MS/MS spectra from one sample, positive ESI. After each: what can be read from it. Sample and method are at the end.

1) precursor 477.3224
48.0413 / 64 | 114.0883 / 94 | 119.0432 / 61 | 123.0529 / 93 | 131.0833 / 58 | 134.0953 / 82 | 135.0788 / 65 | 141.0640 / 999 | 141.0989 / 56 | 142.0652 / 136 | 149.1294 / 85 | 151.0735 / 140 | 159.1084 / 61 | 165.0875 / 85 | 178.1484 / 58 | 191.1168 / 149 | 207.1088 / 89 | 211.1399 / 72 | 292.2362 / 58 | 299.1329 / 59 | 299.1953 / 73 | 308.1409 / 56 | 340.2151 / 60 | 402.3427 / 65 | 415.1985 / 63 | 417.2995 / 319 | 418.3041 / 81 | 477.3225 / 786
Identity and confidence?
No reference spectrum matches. Formula: undetermined. Losses from the precursor: C2H4O2 to 417.2995. RT = 7.7 min

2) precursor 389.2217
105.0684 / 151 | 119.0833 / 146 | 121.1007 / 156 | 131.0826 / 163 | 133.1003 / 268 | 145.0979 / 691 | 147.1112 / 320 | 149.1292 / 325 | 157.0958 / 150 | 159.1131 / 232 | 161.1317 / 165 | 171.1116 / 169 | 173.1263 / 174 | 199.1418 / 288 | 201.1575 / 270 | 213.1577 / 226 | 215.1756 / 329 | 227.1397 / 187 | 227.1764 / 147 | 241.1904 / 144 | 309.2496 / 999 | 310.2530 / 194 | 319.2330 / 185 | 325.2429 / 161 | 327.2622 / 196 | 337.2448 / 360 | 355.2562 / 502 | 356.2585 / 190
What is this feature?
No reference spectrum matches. Formula: undetermined. Low-mass fragments fit 147.1112 C6H15N2O2+. RT = 7.8 min

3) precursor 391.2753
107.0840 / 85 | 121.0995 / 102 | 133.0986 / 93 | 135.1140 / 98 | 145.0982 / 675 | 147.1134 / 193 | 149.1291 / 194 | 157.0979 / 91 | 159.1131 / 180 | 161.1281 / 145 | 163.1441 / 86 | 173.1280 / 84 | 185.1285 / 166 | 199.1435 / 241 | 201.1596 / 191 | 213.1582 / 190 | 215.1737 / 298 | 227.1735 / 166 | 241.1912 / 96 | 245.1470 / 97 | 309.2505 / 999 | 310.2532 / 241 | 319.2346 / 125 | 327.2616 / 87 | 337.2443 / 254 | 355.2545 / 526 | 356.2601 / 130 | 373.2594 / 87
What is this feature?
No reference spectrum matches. Formula: undetermined. Losses from the precursor: 2 H2O to 355.2545, 3 H2O to 337.2443. RT = 7.8 min

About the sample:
Organism or sample type: Homo sapiens
Acquired on: maXis
Study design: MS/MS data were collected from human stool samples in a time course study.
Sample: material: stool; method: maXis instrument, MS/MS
Dataset: Human Stool Study from Human Stool
Keywords: Human, Time Course, Stool
